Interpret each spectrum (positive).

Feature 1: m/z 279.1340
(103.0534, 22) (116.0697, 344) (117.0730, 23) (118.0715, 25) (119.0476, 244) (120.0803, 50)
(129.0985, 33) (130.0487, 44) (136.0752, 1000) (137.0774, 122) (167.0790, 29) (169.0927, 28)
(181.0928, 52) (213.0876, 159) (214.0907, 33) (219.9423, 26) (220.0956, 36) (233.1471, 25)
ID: [M+H]+ of C14H18N2O4; a weak lead is tyrosyl-proline, NC(Cc1ccc(O)cc1)C(=O)N1CCCC1C(=O)O or something close to it. Likely class: Carboxylic acids and derivatives. This scan alone may not settle the call. (p = 0.67). Observed at 178 s.
Ranked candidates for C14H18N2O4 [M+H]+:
- tyrosyl-proline, NC(Cc1ccc(O)cc1)C(=O)N1CCCC1C(=O)O, p=48%
- not listed, p=52%
Peak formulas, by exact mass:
- m/z 136.0752 C8H10NO+ (loss of C6H9NO3)
- m/z 130.0487 C5H8NO3+ (loss of C9H11NO)
- m/z 120.0803 C8H10N+ (loss of C6H9NO4)
- m/z 116.0697 C5H10NO2+ (loss of C9H9NO2)

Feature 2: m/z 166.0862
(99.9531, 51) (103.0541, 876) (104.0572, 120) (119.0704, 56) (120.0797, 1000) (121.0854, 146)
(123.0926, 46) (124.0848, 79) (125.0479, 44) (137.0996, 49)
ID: Likely Phenylalanine, NC(Cc1ccccc1)C(=O)O (C9H11NO2, [M+H]+). Likely class: Carboxylic acids and derivatives. This scan alone may not settle the call. (p = 0.85). Observed at 181 s.
Ranked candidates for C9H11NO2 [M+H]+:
- Phenylalanine, NC(Cc1ccccc1)C(=O)O, p=85%
- not listed, p=15%
Peak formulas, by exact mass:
- m/z 120.0797 C8H10N+ phenylalanine immonium
- m/z 103.0541 C8H7+ (loss of CH5NO2)

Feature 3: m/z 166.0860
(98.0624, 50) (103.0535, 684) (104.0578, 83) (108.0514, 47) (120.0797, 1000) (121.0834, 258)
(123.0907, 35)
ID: Likely Phenylalanine, NC(Cc1ccccc1)C(=O)O (C9H11NO2, [M+H]+). (p = 0.86). Observed at 183 s.
Ranked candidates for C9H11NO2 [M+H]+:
- Phenylalanine, NC(Cc1ccccc1)C(=O)O, p=86%
- not listed, p=14%
Peak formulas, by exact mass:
- m/z 120.0797 C8H10N+ phenylalanine immonium
- m/z 103.0535 C8H7+ (loss of CH5NO2)

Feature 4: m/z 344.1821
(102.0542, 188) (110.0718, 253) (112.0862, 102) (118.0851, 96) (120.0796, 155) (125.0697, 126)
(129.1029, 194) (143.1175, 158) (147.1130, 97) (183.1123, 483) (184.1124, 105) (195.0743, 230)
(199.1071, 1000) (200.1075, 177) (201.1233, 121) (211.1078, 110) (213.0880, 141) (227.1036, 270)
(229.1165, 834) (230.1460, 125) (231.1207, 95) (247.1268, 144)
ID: Likely formula C15H25N3O6 ([M+H]+, ion C15H26N3O6+). Likely class: Carboxylic acids and derivatives. (p = 0.89). Observed at 162 s.
Peak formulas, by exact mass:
- m/z 247.1268 C10H19N2O5+ (loss of C5H7NO)
- m/z 229.1165 C10H17N2O4+ (loss of C5H9NO2)
- m/z 227.1036 C13H13N3O+•
- m/z 213.0880 C12H11N3O+•
- m/z 201.1233 C9H17N2O3+ (loss of C6H9NO3)
- m/z 199.1071 C9H15N2O3+ (loss of C6H11NO3)
- m/z 183.1123 C9H15N2O2+ (loss of C6H11NO4)
- m/z 147.1130 C6H15N2O2+ (loss of C9H11NO4)
- m/z 143.1175 C7H15N2O+
- m/z 125.0697 C6H9N2O+
- m/z 120.0796 C8H10N+
- m/z 118.0851 C5H12NO2+
- m/z 112.0862 C5H10N3+
- m/z 102.0542 C4H8NO2+

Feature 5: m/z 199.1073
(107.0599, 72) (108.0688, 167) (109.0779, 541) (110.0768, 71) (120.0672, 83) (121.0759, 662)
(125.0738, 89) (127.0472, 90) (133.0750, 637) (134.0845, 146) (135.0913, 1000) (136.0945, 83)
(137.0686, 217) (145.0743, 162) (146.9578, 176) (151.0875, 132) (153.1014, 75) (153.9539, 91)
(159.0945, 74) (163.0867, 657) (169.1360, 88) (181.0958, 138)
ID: Best ion formula, uncertain: C9H15N2O3+. This ion alone may not settle the call. (p = 0.90). Observed at 167 s.
Peak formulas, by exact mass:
- m/z 181.0958 C9H13N2O2+ (loss of H2O)
- m/z 163.0867 C9H11N2O+ (loss of 2 H2O)
- m/z 153.1014 C8H13N2O+ (loss of CH2O2)
- m/z 135.0913 C8H11N2+ (loss of CH2O2 + H2O)
- m/z 133.0750 C8H9N2+ (loss of CH6O3)
- m/z 121.0759 C7H9N2+ (loss of C2H6O3)
- m/z 107.0599 C6H7N2+ (loss of C3H8O3)

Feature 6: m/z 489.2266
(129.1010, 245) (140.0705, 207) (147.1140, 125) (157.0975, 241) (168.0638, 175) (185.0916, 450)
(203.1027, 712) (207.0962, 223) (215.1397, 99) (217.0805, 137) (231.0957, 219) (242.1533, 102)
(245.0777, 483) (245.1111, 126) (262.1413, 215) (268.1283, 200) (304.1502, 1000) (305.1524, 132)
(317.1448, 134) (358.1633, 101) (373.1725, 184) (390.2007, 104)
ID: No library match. No confident formula. By mass alone: 140.0705 C7H10NO2+. Observed at 183 s.

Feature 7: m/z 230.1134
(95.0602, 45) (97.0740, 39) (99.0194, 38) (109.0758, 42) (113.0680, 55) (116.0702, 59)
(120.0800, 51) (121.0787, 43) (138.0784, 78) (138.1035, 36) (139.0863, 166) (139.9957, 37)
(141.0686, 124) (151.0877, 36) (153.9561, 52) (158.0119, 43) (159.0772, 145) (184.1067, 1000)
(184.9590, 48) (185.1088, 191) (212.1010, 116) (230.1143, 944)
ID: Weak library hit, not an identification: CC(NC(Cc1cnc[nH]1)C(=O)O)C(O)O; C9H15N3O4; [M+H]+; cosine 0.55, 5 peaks. Ranked ion formulas (unconfirmed): C9H16N3O4+ 0.92. If right, neutral C9H15N3O4, [M+H]+. If C9H16N3O4+: peaks explained: 212.1010 C9H14N3O3+, 184.1067 C8H14N3O2+, 139.0863 C7H11N2O+, 120.0800 C8H10N+, 116.0702 C5H10NO2+, 109.0758 C6H9N2+, 95.0602 C5H7N2+. Precursor loses CH2O2 to 184.1067. Observed at 160 s.

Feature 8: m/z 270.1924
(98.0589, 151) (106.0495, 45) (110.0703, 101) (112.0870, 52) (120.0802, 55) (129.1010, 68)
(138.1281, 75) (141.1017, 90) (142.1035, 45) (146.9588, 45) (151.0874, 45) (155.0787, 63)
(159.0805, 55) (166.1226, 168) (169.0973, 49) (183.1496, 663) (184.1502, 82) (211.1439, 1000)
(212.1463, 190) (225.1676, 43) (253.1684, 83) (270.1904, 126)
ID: Best ion formula, uncertain: C12H24N5O2+. Likely class: Carboxylic acids and derivatives. This scan alone may not settle the call. (p = 0.73). Observed at 184 s.
Ranked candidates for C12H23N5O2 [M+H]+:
- cyclo(L-Leu-Arg), CC(C)CC1NC(=O)C(CCCNC(=N)N)NC1=O, p=10%
- not listed, p=90%
Peak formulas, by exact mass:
- m/z 270.1904 precursor
- m/z 211.1439 C11H19N2O2+ (loss of CH5N3)
- m/z 169.0973 C8H13N2O2+ (loss of C4H11N3)
- m/z 166.1226 C10H16NO+ (loss of C2H8N4O)
- m/z 141.1017 C7H13N2O+ (loss of C5H11N3O)
- m/z 129.1010 C6H13N2O+ (loss of C6H11N3O)
- m/z 120.0802 C8H10N+ (loss of C4H14N4O2)
- m/z 112.0870 C5H10N3+ (loss of C7H14N2O2)
- m/z 110.0703 C5H8N3+ (loss of C7H16N2O2)
- m/z 98.0589 C5H8NO+ (loss of C7H16N4O)

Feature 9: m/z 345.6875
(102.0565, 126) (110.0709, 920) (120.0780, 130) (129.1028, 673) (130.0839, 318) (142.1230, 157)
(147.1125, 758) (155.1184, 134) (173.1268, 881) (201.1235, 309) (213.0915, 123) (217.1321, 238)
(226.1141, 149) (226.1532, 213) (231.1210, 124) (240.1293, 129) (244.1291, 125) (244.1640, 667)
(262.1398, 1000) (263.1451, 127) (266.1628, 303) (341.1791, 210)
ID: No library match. No confident formula. By mass alone: 110.0709 C5H8N3+. Observed at 198 s.

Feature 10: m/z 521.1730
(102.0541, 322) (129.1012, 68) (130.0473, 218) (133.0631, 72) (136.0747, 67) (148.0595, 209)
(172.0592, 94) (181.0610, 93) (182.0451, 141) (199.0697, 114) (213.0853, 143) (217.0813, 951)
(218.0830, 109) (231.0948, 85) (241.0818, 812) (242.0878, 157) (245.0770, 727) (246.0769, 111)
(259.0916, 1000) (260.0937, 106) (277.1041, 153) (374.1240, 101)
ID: Likely formula C19H28N4O13 ([M+H]+, ion C19H29N4O13+). (p = 0.84). Observed at 188 s.
Ranked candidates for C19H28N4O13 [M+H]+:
- NC(CC(=O)O)C(=O)NC(CCC(=O)O)C(=O)NC(CCC(=O)O)C(=O)NC(CCC(=O)O)C(=O)O (in silico), p=9%
- NC(CC(=O)O)C(=O)NC(CCC(=O)O)C(=O)NC(CCC(=O)NC(CCC(=O)O)C(=O)O)C(=O)O (in silico), p=3%
- not listed, p=88%
Peak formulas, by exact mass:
- m/z 277.1041 C13H15N3O4+•
- m/z 259.0916 C10H15N2O6+
- m/z 246.0769 C16H10N2O+•
- m/z 241.0818 C10H13N2O5+
- m/z 217.0813 C8H13N2O5+
- m/z 213.0853 C9H13N2O4+
- m/z 199.0697 C8H11N2O4+
- m/z 172.0592 C7H10NO4+
- m/z 148.0595 C5H10NO4+
- m/z 136.0747 C8H10NO+
- m/z 129.1012 C6H13N2O+
- m/z 102.0541 C4H8NO2+

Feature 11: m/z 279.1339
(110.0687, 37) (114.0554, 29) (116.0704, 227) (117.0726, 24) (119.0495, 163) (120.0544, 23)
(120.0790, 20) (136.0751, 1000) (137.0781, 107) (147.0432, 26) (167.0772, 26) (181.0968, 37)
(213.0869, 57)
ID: Likely formula C14H18N2O4 ([M+H]+, ion C14H19N2O4+). Likely class: Carboxylic acids and derivatives. This scan alone may not settle the call. (p = 0.90). Observed at 180 s.
Ranked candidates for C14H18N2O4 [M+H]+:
- tyrosyl-proline, NC(Cc1ccc(O)cc1)C(=O)N1CCCC1C(=O)O, p=12%
- not listed, p=88%
Peak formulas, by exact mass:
- m/z 213.0869 C9H13N2O4+ (loss of C5H6)
- m/z 136.0751 C8H10NO+ (loss of C6H9NO3)
- m/z 119.0495 C8H7O+ (loss of C6H12N2O3)
- m/z 116.0704 C5H10NO2+ (loss of C9H9NO2)

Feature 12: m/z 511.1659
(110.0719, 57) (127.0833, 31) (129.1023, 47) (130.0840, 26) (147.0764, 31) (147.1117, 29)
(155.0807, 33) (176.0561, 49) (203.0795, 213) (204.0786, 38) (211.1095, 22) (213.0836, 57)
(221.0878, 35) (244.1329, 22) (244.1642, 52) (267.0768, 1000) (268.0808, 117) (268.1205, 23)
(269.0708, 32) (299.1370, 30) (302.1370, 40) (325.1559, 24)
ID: Best ion formula, uncertain: C20H32N4NaO6S2+. Likely class: Carboxylic acids and derivatives. (p = 0.88). Observed at 175 s.
Peak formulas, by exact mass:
- m/z 244.1642 C11H22N3O3+
- m/z 176.0561 C7H14NS2+
- m/z 129.1023 C6H13N2O+

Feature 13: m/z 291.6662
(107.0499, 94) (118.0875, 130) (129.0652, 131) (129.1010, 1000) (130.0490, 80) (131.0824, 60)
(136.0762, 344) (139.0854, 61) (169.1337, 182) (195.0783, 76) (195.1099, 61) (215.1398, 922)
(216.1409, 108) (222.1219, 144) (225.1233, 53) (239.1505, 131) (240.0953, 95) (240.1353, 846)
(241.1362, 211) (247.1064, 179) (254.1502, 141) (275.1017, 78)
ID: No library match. No confident formula. Observed at 179 s.

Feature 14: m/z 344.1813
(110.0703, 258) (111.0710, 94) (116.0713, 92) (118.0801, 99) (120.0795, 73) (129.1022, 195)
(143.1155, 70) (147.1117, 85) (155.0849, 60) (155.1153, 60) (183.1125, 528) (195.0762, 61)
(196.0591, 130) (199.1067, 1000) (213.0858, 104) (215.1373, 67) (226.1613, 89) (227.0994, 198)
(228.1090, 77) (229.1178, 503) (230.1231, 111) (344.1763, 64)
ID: Likely formula C15H25N3O6 ([M+H]+, ion C15H26N3O6+). Likely class: Carboxylic acids and derivatives. (p = 0.88). Observed at 163 s.
Peak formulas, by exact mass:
- m/z 344.1763 precursor
- m/z 229.1178 C10H17N2O4+ (loss of C5H9NO2)
- m/z 215.1373 C10H19N2O3+ (loss of C5H7NO3)
- m/z 213.0858 C9H13N2O4+ (loss of C6H13NO2)
- m/z 199.1067 C9H15N2O3+ (loss of C6H11NO3)
- m/z 196.0591 C9H10NO4+ (loss of C6H16N2O2)
- m/z 195.0762 C9H11N2O3+ (loss of C6H15NO3)
- m/z 183.1125 C9H15N2O2+ (loss of C6H11NO4)
- m/z 155.0849 C12H11+ (loss of C3H15N3O6)
- m/z 147.1117 C6H15N2O2+ (loss of C9H11NO4)
- m/z 129.1022 C6H13N2O+
- m/z 120.0795 C8H10N+
- m/z 110.0703 C5H8N3+

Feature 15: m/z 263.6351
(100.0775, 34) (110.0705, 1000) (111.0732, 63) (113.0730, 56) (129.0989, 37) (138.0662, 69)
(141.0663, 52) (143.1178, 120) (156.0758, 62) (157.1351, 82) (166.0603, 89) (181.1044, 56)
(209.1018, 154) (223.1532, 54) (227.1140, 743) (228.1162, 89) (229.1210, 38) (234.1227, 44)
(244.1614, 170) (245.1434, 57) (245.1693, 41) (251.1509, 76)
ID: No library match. No confident formula. Observed at 151 s.

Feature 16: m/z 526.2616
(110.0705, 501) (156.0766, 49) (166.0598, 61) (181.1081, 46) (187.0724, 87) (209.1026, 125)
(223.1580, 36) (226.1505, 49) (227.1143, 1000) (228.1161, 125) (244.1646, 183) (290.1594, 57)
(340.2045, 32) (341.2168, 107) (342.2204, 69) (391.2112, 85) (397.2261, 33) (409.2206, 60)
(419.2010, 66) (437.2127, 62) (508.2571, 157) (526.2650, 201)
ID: [M+H]+ of C22H35N7O8; a weak lead is CC(C)CC(NC(=O)CNC(=O)C(N)CCC(=O)O)C(=O)NC(Cc1cnc[nH]1)C(=O)NC(C)C(=O)O or something close to it. Likely class: Polypeptides. (p = 0.52). Observed at 157 s.
Ranked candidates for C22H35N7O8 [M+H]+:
- CC(C)CC(NC(=O)CNC(=O)C(N)CCC(=O)O)C(=O)NC(Cc1cnc[nH]1)C(=O)NC(C)C(=O)O, p=24%
- CCC(C)C(NC(=O)CNC(=O)C(N)CCC(=O)O)C(=O)NC(Cc1cnc[nH]1)C(=O)NC(C)C(=O)O (in silico), p=3%
- not listed, p=73%
Peak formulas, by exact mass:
- m/z 526.2650 precursor
- m/z 437.2127 C19H29N6O6+ (loss of C3H7NO2)
- m/z 419.2010 C19H27N6O5+ (loss of C3H9NO3)
- m/z 244.1646 C11H22N3O3+
- m/z 227.1143 C11H17NO4+•
- m/z 226.1505 C6H20N5O4+
- m/z 209.1026 C9H13N4O2+
- m/z 187.0724 C8H7N6+
- m/z 181.1081 C8H13N4O+
- m/z 166.0598 C7H8N3O2+
- m/z 156.0766 C6H10N3O2+
- m/z 110.0705 C5H8N3+

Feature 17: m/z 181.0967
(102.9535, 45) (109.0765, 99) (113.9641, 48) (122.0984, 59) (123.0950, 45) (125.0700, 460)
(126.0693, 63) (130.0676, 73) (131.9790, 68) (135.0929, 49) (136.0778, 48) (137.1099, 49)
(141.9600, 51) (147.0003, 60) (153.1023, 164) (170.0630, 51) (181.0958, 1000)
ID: Best ion formula, uncertain: C9H13N2O2+. Observed at 173 s.

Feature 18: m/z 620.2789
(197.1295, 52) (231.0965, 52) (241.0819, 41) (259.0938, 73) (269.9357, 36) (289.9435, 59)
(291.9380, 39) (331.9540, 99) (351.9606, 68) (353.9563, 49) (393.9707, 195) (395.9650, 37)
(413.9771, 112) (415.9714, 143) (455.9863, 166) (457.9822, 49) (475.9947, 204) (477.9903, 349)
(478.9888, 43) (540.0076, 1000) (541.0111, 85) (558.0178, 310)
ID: Best ion formula, uncertain: C25H42N5O13+. This scan alone may not settle the call. Some main peaks are unassigned, so the spectrum may be mixed. Observed at 167 s.

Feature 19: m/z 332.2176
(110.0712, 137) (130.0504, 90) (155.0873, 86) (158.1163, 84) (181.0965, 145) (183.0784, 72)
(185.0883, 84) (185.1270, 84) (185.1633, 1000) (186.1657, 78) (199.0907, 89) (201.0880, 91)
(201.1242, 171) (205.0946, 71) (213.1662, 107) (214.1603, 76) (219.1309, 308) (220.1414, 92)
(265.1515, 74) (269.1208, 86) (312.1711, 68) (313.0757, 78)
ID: Best ion formula, uncertain: C15H30N3O5+. (p = 0.83). Observed at 178 s.
Ranked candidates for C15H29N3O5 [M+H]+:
- Ile-Val-Thr, CCC(C)C(N)C(=O)NC(C(=O)NC(C(=O)O)C(C)O)C(C)C, p=4%
- Leu-Val-Thr, CC(C)CC(N)C(=O)NC(C(=O)NC(C(=O)O)C(C)O)C(C)C, p=3%
- Ile-Ser-Ile, CCC(C)C(N)C(=O)NC(CO)C(=O)NC(C(=O)O)C(C)CC, p=3%
- not listed, p=90%
Peak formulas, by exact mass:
- m/z 201.1242 C12H15N3+•
- m/z 185.1633 C10H21N2O+ (loss of C5H9NO4)
- m/z 185.1270 C9H17N2O2+ (loss of C6H13NO3)
- m/z 181.0965 C9H13N2O2+ (loss of C6H17NO3)
- m/z 158.1163 C8H16NO2+ (loss of C7H14N2O3)
- m/z 110.0712 C5H8N3+

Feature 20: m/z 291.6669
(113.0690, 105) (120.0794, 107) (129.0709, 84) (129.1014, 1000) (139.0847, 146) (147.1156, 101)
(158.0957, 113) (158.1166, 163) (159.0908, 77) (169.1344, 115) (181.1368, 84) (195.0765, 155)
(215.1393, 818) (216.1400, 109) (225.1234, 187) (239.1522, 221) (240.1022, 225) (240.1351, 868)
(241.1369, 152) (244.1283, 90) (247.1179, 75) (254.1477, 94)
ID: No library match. No confident formula. Observed at 174 s.

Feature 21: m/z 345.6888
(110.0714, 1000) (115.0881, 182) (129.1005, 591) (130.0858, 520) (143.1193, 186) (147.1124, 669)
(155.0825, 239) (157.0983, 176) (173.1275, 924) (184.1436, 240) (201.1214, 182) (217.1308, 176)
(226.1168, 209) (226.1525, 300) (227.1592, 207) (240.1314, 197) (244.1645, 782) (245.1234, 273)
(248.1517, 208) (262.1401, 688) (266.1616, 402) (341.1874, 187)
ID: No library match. No confident formula. By mass alone: 130.0858 C6H12NO2+. Observed at 193 s.

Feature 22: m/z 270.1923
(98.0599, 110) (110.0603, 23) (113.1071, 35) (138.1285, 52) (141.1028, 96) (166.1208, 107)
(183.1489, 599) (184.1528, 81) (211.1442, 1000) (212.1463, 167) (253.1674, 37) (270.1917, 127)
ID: Best ion formula, uncertain: C12H24N5O2+. This scan alone may not settle the call. Observed at 191 s.

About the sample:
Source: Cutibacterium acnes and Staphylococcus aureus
Mass spectrometer: maXis
Preparation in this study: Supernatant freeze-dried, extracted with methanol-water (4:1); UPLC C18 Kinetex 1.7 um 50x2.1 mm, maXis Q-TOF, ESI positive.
Strain: KPA171202 and JE2
Material: culture supernatant
Medium: BHI broth, anaerobic
Time: day 11
Treatment: coculture
Extract: methanol-water (4:1)
Data set: C.acnes and S.aureus BHI coculture
Tags: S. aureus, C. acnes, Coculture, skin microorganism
